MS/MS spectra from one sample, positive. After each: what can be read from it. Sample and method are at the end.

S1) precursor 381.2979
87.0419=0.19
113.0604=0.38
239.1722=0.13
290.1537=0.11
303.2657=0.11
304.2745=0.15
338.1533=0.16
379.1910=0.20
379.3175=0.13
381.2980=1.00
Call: Tentative composition C21H42NaO4+. This scan alone may not settle the call. It comes off at 6.8 min.

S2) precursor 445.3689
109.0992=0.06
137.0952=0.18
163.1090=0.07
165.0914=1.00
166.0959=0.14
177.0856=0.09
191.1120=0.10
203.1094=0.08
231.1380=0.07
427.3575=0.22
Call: Tentative composition C29H49O3+. It comes off at 7.6 min.

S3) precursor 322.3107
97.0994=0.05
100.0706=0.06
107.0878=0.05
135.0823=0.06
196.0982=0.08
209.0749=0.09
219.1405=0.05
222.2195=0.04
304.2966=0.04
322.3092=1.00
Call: Tentative composition C21H40NO+. This scan alone may not settle the call. It comes off at 8.1 min.

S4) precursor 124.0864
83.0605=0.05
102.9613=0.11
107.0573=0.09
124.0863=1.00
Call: Tentative composition C6H10N3+. It comes off at 7.5 min.

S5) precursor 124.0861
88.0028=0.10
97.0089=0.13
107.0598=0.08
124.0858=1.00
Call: Ion formula C6H10N3+; adduct and structure open. This scan alone may not settle the call. It comes off at 7.4 min.

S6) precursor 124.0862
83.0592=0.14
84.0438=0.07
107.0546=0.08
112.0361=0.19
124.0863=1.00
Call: Tentative composition C6H10N3+. This scan alone may not settle the call. It comes off at 8.0 min.

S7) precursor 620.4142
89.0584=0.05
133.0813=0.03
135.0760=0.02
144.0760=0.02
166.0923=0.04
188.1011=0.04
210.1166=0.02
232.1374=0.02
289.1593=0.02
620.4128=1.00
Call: Low-mass fragments fit 144.0760 C5H10N3O2+. It comes off at 7.7 min.

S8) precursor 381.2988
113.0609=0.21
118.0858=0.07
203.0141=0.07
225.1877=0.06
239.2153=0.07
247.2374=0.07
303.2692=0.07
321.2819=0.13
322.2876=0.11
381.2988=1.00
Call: Low-mass fragments fit 118.0858 C5H12NO2+. It comes off at 6.8 min.

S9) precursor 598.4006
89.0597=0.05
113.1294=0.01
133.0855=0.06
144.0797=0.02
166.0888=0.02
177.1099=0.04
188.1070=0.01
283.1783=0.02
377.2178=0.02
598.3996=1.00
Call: Low-mass fragments fit 144.0797 C10H10N+, 133.0855 C6H13O3+, 89.0597 C4H9O2+. Often a marker: 133.0855 (polyethylene glycol unit), 89.0597 (polyethylene glycol unit); isomers are possible. It comes off at 7.7 min.

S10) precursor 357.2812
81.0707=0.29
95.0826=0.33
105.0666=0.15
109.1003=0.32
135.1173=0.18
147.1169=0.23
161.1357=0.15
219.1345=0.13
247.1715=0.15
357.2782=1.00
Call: Low-mass fragments fit 147.1169 C11H15+, 109.1003 C8H13+. It comes off at 6.9 min.

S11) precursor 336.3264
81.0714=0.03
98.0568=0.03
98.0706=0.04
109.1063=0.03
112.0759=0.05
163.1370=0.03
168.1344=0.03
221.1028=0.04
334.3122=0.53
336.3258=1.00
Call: Ion formula C22H42NO+; adduct and structure open. This scan alone may not settle the call. It comes off at 7.6 min.

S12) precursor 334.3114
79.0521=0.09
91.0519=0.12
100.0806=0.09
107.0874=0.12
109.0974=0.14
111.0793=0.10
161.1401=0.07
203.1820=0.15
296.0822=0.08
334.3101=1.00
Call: Tentative composition C22H40NO+. This scan alone may not settle the call. It comes off at 7.6 min.

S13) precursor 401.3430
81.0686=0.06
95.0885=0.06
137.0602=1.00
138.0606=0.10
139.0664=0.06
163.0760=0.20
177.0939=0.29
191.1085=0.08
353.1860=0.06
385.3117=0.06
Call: Ion formula C27H45O2+; adduct and structure open. This scan alone may not settle the call. It comes off at 6.9 min.

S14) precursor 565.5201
83.0840=0.10
95.0846=0.12 C7H11+
135.1150=0.10
195.1760=0.11
247.2404=0.25 C18H31+
265.2528=1.00 C18H33O+
266.2553=0.20
283.2619=0.18 C18H35O2+
562.3715=0.22
562.8724=0.16
Call: Ion formula C36H69O4+; adduct and structure open. This scan alone may not settle the call. (p = 0.97). It comes off at 7.0 min.

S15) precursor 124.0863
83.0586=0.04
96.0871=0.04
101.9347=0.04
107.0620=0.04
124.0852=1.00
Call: Tentative composition C6H10N3+. It comes off at 7.9 min.

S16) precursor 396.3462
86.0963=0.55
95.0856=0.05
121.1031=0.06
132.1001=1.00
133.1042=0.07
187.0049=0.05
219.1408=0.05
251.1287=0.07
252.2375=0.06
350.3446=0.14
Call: Ion formula C24H46NO3+; adduct and structure open. This scan alone may not settle the call. Much of the strong signal is not assigned to this ion. It comes off at 7.0 min.

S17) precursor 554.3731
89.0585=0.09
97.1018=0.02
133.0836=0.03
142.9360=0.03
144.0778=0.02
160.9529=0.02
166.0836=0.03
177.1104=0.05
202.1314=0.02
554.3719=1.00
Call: Low-mass fragments fit 89.0585 C4H9O2+. Often a marker: 89.0585 (polyethylene glycol unit); isomers are possible. It comes off at 7.7 min.

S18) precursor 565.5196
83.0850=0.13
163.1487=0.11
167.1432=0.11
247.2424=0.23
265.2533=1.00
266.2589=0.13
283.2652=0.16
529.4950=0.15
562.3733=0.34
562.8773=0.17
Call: Ion formula C36H69O4+; adduct and structure open. This scan alone may not settle the call. It comes off at 7.0 min.

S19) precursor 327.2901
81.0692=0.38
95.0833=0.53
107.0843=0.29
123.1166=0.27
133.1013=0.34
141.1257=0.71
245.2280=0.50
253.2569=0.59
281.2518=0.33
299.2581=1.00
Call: Tentative composition C20H39O3+. Much of the strong signal is not assigned to this ion. It comes off at 7.1 min.

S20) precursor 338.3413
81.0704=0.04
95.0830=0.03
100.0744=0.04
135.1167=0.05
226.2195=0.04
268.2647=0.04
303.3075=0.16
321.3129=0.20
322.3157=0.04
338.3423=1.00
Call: Probably FA 22:1 amide, C22H43NO, as [M+H]+. It comes off at 7.9 min.

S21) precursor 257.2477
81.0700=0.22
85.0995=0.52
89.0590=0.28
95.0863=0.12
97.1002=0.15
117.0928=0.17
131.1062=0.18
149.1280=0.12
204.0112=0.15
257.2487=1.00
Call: Low-mass fragments fit 131.1062 C7H15O2+, 97.1002 C7H13+, 89.0590 C4H9O2+. Often a marker: 89.0590 (polyethylene glycol unit); isomers are possible. It comes off at 6.9 min.

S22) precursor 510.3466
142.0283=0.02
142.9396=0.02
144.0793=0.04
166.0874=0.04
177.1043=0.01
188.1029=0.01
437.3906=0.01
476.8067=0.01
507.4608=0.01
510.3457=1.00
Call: Low-mass fragments fit 144.0793 C10H10N+. It comes off at 7.8 min.

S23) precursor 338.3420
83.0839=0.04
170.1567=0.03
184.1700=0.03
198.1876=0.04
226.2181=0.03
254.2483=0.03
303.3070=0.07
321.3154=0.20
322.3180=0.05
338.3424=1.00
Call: Ion formula C22H44NO+; adduct and structure open. It comes off at 7.9 min.

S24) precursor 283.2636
83.0853=0.36 C6H11+
97.0638=0.34 C6H9O+ (C12H26O lost)
125.0973=0.34
135.1158=0.37 C10H15+ (C8H20O2 lost)
149.1309=0.39 C11H17+ (C7H18O2 lost)
167.1428=0.42 C11H19O+ (C7H16O lost)
191.1807=0.45
247.2412=1.00 C18H31+ (2 H2O lost)
248.2464=0.45
265.2527=0.71 C18H33O+ (H2O lost)
Call: C18H35O2+; most likely C18H34O2 as [M+H]+. No structure assigned. Class: Fatty Acyls. (p = 0.76). It comes off at 7.0 min.

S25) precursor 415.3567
85.0999=0.04
123.0791=0.06 C8H11O+
147.1154=0.04 C11H15+
151.0737=1.00 C9H11O2+
152.0766=0.11
177.0873=0.09
191.0780=0.04
191.1064=0.23 C12H15O2+
223.0925=0.04
413.3611=0.04
Call: Tentative composition C28H47O2+. This scan alone may not settle the call. (p = 0.81). It comes off at 7.2 min.
Structure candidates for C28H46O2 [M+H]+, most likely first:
  dehydro-gamma-tocopherol, Cc1c(O)cc2c(c1C)OC(C)(CCCC(C)CCCC(C)CCCC(C)C)C=C2 (0.10)
  CC(=CCCC1(C)CCc2cc(O)c(C)c(C)c2O1)CCCC(C)CCCC(C)C (0.06)
  CC(C)=CCCC(C)CCCC(C)CCCC1(C)CCc2cc(O)c(C)c(C)c2O1 (0.06)
  CC(=CCCC(C)CCCC1(C)CCc2c(C)c(O)cc(C)c2O1)CCCC(C)C (0.04)
  CC(=CCCC(C)CCCC1(C)CCc2cc(O)c(C)c(C)c2O1)CCCC(C)C (0.04)
  not listed (0.70)

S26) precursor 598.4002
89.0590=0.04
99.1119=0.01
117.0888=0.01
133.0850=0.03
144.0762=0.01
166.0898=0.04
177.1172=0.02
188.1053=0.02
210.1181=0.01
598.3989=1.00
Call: Low-mass fragments fit 89.0590 C4H9O2+. Often a marker: 89.0590 (polyethylene glycol unit); isomers are possible. It comes off at 7.7 min.

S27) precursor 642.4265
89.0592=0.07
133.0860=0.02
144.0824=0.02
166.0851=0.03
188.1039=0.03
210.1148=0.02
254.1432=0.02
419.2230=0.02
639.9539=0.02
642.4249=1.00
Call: Low-mass fragments fit 133.0860 C6H13O3+, 89.0592 C4H9O2+. Often a marker: 133.0860 (polyethylene glycol unit), 89.0592 (polyethylene glycol unit); isomers are possible. It comes off at 7.6 min.

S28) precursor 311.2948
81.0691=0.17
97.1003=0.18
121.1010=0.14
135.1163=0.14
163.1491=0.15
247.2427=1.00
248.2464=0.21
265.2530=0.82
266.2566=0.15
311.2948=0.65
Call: Ion formula C20H39O2+; adduct and structure open. This scan alone may not settle the call. It comes off at 6.9 min.

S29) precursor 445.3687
81.0689=0.10 C6H9+
163.1156=0.12
164.0845=0.09
165.0902=1.00 C10H13O2+
166.0976=0.19 C10H14O2+•
177.0884=0.08
205.1248=0.17
427.3588=0.38
428.3634=0.34 C29H48O2+•
429.3738=0.09
Call: Tentative composition C29H49O3+. This scan alone may not settle the call. (p = 0.89). It comes off at 7.5 min.

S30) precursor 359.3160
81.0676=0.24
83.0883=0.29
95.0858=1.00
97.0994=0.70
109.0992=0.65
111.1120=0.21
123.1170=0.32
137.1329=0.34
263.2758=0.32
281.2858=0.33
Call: Ion formula C21H43O4+; adduct and structure open. This scan alone may not settle the call. Much of the strong signal is not assigned to this ion. It comes off at 6.8 min.

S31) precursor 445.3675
111.1167=0.07 C8H15+
149.0973=0.10
165.0901=0.81 C10H13O2+
166.0963=0.09
191.1044=0.07
205.1238=0.18
345.2781=0.12 C23H37O2+ (C6H12O lost)
427.3576=1.00
428.3645=0.71 C29H48O2+•
429.3660=0.18
Call: Tentative composition C29H49O3+. This scan alone may not settle the call. (p = 0.89). It comes off at 7.5 min.

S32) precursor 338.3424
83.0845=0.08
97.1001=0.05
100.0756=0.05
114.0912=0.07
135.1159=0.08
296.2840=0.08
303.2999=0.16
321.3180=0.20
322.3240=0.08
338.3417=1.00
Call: Ion formula C22H44NO+; adduct and structure open. It comes off at 7.9 min.

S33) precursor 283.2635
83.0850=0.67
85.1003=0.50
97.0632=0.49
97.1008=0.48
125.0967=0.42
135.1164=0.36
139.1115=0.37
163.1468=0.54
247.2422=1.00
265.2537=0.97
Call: Ion formula C18H35O2+; adduct and structure open. This scan alone may not settle the call. It comes off at 7.0 min.

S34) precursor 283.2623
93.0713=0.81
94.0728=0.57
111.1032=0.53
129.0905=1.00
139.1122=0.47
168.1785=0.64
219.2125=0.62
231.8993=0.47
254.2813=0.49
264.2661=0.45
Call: Tentative composition C18H35O2+. It comes off at 7.2 min.

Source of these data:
Species: Homo sapiens
Instrument: maXis
Sample: material: feces; extract: methanol-water (1:1); method: reverse phase C18, ESI positive, maXis II; clinical group: liver cirrhosis
Data set: twin study
